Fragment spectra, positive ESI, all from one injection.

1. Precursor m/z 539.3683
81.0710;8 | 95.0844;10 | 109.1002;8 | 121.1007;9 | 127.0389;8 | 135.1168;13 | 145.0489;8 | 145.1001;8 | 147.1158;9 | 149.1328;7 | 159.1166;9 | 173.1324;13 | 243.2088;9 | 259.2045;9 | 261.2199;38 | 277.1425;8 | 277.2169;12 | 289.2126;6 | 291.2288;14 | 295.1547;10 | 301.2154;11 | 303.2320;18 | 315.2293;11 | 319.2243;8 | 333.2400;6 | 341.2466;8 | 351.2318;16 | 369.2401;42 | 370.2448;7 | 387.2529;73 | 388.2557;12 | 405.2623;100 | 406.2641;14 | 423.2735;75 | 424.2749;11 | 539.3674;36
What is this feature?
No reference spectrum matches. Formula: undetermined. Low-mass fragments fit 159.1166 C12H15+, 145.1001 C11H13+, 127.0389 C6H7O3+, 109.1002 C8H13+. Retention 495 s.

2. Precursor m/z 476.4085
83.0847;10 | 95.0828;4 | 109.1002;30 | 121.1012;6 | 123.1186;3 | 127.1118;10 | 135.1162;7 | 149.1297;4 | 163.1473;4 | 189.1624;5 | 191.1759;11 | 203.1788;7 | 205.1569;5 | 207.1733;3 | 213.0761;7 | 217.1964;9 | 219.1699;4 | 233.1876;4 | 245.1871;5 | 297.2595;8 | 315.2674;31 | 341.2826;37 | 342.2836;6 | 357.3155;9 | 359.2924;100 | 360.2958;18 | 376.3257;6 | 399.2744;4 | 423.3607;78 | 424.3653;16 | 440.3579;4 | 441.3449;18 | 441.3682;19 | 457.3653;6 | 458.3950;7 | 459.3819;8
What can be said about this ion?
Likely formula C30H50O3 ([M+NH4]+, ion C30H54NO3+). This scan alone may not settle the call. Retention 500 s.
Annotated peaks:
- 459.3819 C30H51O3+
- 423.3607 C30H47O+
- 359.2924 C24H39O2+
- 357.3155 C25H41O+
- 315.2674 C22H35O+
- 203.1788 C15H23+
- 189.1624 C14H21+
- 127.1118 C8H15O+
- 109.1002 C8H13+
- 83.0847 C6H11+

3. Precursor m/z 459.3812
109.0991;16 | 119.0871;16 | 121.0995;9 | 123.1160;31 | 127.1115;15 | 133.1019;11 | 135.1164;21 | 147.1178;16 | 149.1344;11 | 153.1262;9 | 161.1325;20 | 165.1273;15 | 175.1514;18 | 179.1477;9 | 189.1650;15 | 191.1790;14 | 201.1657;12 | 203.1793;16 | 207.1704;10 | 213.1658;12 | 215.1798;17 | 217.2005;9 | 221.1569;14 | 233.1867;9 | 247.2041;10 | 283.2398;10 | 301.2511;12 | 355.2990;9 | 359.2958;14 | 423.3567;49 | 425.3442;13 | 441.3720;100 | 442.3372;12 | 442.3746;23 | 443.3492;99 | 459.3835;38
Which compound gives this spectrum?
Tentative composition C30H51O3+. Retention 497 s.
Annotated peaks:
- 459.3835 C30H51O3+ (precursor)
- 443.3492 C29H47O3+
- 441.3720 C30H49O2+
- 355.2990 C25H39O+
- 301.2511 C21H33O+
- 283.2398 C21H31+
- 247.2041 C17H27O+
- 203.1793 C15H23+
- 191.1790 C14H23+
- 165.1273 C11H17O+
- 153.1262 C10H17O+
- 127.1115 C8H15O+

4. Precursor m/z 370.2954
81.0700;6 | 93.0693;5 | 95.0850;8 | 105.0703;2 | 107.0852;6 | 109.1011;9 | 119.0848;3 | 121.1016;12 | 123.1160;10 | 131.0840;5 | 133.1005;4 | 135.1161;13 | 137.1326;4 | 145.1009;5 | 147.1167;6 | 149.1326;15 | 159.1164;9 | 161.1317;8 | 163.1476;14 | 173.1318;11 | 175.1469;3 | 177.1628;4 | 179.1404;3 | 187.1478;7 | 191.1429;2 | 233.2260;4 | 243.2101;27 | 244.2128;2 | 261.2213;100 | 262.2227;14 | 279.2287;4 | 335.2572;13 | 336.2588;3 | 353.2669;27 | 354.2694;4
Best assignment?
Likely formula C21H36O4 ([M+NH4]+, ion C21H40NO4+). Retention 491 s.
Annotated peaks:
- 353.2669 C21H37O4+
- 335.2572 C21H35O3+
- 261.2213 C18H29O+
- 243.2101 C18H27+
- 187.1478 C14H19+
- 177.1628 C13H21+
- 163.1476 C12H19+
- 159.1164 C12H15+
- 145.1009 C11H13+
- 137.1326 C10H17+
- 109.1011 C8H13+
- 107.0852 C8H11+
- 95.0850 C7H11+
- 93.0693 C7H9+
- 81.0700 C6H9+

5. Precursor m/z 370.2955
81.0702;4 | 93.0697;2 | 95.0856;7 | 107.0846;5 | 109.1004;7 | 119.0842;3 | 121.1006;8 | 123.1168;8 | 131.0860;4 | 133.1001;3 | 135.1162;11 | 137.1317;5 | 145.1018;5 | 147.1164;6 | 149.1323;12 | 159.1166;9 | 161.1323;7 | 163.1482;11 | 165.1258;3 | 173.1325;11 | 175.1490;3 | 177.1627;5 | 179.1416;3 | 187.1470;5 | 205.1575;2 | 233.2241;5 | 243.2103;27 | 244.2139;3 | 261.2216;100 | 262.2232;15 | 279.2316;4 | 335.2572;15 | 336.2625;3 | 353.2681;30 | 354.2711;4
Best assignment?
Likely formula C21H36O4 ([M+NH4]+, ion C21H40NO4+). Retention 490 s.
Annotated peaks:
- 353.2681 C21H37O4+
- 335.2572 C21H35O3+
- 261.2216 C18H29O+
- 243.2103 C18H27+
- 187.1470 C14H19+
- 177.1627 C13H21+
- 163.1482 C12H19+
- 159.1166 C12H15+
- 137.1317 C10H17+
- 131.0860 C10H11+
- 109.1004 C8H13+
- 107.0846 C8H11+
- 95.0856 C7H11+
- 81.0702 C6H9+

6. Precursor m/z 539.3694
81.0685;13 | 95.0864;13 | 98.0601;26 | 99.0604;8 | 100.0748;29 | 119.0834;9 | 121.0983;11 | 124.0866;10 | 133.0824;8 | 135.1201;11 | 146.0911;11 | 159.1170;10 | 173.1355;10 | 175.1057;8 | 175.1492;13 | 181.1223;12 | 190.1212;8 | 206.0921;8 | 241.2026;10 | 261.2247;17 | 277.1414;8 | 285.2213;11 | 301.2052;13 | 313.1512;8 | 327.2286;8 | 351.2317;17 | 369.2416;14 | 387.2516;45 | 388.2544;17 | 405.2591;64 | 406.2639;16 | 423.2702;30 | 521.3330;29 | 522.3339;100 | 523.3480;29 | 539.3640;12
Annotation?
Composition C32H52NaO5+; not identified further. Another ion of the same compound would help confirm this. Retention 501 s.

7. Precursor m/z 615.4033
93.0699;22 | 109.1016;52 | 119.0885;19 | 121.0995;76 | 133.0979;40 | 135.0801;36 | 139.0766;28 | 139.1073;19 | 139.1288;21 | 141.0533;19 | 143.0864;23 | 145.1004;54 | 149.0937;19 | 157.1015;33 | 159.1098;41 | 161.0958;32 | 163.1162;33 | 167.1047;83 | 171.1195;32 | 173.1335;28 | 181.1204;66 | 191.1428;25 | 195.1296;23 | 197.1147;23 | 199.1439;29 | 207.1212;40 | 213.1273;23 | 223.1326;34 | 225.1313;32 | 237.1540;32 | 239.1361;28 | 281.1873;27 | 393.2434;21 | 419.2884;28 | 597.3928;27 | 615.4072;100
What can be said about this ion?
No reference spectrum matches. Formula: undetermined. Precursor loses H2O to 597.3928. Low-mass fragments fit 145.1004 C11H13+, 135.0801 C9H11O+, 93.0699 C7H9+. Retention 492 s.

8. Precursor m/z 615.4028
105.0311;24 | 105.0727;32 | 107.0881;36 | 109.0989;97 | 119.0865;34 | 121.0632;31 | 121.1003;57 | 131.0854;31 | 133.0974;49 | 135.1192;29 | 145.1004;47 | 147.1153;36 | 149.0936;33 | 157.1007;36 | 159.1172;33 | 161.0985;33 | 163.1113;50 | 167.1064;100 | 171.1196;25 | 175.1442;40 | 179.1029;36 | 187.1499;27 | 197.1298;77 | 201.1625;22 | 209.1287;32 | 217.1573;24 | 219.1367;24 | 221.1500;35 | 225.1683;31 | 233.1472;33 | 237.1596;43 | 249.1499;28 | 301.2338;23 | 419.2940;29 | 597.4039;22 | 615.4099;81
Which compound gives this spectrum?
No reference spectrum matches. Formula: undetermined. Low-mass fragments fit 163.1113 C11H15O+, 157.1007 C12H13+, 145.1004 C11H13+, 131.0854 C10H11+. Retention 496 s.

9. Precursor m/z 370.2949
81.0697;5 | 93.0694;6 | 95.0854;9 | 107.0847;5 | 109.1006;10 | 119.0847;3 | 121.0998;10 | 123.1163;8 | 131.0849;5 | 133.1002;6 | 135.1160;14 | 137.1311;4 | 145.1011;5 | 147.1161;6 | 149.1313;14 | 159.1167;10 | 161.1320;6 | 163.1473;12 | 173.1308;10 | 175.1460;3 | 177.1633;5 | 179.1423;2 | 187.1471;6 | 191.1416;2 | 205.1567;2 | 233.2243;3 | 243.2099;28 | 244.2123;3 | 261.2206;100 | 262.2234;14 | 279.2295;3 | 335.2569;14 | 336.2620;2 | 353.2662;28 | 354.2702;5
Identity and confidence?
Likely formula C21H36O4 ([M+NH4]+, ion C21H40NO4+). Retention 494 s.
Annotated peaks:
- 353.2662 C21H37O4+
- 335.2569 C21H35O3+
- 261.2206 C18H29O+
- 243.2099 C18H27+
- 187.1471 C14H19+
- 177.1633 C13H21+
- 163.1473 C12H19+
- 159.1167 C12H15+
- 145.1011 C11H13+
- 137.1311 C10H17+
- 131.0849 C10H11+
- 109.1006 C8H13+
- 107.0847 C8H11+
- 95.0854 C7H11+
- 93.0694 C7H9+
- 81.0697 C6H9+

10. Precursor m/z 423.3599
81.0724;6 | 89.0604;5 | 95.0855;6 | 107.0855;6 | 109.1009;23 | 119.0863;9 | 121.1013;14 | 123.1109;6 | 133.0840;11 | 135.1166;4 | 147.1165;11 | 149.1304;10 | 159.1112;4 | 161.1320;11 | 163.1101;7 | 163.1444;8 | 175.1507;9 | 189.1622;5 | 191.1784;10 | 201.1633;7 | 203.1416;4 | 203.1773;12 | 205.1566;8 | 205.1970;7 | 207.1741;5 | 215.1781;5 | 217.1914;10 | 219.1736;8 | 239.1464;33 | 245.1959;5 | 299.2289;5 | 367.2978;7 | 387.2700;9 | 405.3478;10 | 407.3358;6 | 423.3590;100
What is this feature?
Tentative composition C30H47O+. This scan alone may not settle the call. Retention 499 s.

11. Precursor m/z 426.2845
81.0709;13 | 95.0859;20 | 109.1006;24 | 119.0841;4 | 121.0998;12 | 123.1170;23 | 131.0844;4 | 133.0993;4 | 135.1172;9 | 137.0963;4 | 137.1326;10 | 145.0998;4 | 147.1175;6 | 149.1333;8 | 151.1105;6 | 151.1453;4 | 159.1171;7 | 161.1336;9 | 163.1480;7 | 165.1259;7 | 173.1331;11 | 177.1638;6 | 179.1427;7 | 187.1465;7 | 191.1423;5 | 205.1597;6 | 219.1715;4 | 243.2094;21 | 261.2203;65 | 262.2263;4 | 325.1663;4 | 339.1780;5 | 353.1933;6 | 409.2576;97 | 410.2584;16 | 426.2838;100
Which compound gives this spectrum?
Tentative composition C23H40NO6+. Retention 504 s.
Annotated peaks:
- 426.2838 C23H40NO6+ (precursor)
- 409.2576 C23H37O6+
- 353.1933 C19H29O6+
- 339.1780 C18H27O6+
- 261.2203 C18H29O+
- 243.2094 C18H27+
- 191.1423 C13H19O+
- 187.1465 C14H19+
- 179.1427 C12H19O+
- 177.1638 C13H21+
- 165.1259 C11H17O+
- 163.1480 C12H19+
- 159.1171 C12H15+
- 151.1105 C10H15O+
- 145.0998 C11H13+
- 137.1326 C10H17+
- 137.0963 C9H13O+
- 131.0844 C10H11+
- 119.0841 C9H11+
- 109.1006 C8H13+
- 95.0859 C7H11+

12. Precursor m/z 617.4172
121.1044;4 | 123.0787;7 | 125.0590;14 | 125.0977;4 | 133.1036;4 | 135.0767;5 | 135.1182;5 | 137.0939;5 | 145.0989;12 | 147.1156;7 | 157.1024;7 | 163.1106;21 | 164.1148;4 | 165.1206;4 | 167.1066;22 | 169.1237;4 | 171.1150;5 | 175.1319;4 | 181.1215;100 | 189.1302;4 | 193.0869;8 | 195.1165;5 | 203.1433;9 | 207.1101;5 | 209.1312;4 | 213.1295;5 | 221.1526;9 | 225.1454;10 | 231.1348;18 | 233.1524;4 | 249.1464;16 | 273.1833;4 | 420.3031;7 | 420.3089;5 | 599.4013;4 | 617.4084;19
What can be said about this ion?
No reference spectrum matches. Formula: undetermined. Low-mass fragments fit 167.1066 C10H15O2+. Retention 495 s.

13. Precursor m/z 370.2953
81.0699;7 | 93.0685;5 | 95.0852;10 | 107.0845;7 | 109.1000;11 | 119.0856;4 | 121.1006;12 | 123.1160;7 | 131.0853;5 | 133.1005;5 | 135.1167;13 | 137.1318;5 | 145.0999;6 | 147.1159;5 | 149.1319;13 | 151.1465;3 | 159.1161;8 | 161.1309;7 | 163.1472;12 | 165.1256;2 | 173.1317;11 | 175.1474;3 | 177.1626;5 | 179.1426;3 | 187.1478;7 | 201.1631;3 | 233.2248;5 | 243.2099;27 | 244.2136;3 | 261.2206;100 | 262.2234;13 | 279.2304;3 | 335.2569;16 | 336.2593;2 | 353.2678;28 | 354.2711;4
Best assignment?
Likely formula C21H36O4 ([M+NH4]+, ion C21H40NO4+). Retention 493 s.
Annotated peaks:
- 353.2678 C21H37O4+
- 335.2569 C21H35O3+
- 261.2206 C18H29O+
- 243.2099 C18H27+
- 233.2248 C17H29+
- 187.1478 C14H19+
- 177.1626 C13H21+
- 163.1472 C12H19+
- 159.1161 C12H15+
- 145.0999 C11H13+
- 137.1318 C10H17+
- 131.0853 C10H11+
- 109.1000 C8H13+
- 107.0845 C8H11+
- 95.0852 C7H11+
- 81.0699 C6H9+

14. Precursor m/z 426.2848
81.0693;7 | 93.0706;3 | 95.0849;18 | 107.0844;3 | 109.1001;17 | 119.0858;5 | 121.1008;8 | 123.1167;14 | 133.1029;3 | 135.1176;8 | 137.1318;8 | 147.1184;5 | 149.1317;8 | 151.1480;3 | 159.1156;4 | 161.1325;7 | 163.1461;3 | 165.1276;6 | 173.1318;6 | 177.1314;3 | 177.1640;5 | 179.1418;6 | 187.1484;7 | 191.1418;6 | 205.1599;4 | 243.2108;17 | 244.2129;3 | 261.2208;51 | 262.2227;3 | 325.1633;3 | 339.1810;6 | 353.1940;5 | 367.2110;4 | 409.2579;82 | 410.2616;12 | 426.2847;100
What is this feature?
Tentative composition C23H40NO6+. Retention 505 s.
Annotated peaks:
- 426.2847 C23H40NO6+ (precursor)
- 409.2579 C23H37O6+
- 367.2110 C20H31O6+
- 353.1940 C19H29O6+
- 261.2208 C18H29O+
- 243.2108 C18H27+
- 191.1418 C13H19O+
- 187.1484 C14H19+
- 179.1418 C12H19O+
- 177.1640 C13H21+
- 165.1276 C11H17O+
- 159.1156 C12H15+
- 137.1318 C10H17+
- 119.0858 C9H11+
- 109.1001 C8H13+
- 107.0844 C8H11+
- 95.0849 C7H11+
- 81.0693 C6H9+

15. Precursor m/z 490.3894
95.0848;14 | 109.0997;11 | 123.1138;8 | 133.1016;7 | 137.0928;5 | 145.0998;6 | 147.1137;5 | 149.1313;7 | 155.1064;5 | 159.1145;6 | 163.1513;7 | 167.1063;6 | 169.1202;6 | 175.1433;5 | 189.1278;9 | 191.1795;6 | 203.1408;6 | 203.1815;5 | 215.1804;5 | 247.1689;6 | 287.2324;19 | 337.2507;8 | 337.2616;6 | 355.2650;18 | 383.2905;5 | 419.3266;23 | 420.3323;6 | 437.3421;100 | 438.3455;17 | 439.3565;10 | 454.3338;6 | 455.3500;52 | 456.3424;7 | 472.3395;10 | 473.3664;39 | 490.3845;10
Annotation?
Likely formula C30H48O4 ([M+NH4]+, ion C30H52NO4+). Retention 498 s.

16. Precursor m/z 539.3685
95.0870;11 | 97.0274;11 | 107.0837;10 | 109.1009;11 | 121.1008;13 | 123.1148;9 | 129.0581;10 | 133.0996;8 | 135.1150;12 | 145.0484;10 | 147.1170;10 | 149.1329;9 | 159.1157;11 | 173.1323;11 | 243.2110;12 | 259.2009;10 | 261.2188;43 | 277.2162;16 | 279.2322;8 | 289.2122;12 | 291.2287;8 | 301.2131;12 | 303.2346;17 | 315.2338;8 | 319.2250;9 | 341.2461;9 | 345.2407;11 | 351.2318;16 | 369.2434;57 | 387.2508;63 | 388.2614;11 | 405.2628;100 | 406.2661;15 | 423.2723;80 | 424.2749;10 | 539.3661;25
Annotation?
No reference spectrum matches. Formula: undetermined. Low-mass fragments fit 159.1157 C12H15+, 109.1009 C8H13+. Retention 490 s.

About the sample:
Source given for the study: eudicotyledons
Instrument: Maxis II q-TOF
Preparation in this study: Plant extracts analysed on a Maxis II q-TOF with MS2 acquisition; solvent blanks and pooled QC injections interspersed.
Study: Various plant parts
Tags: Euphorbia, LC-MS
Accession: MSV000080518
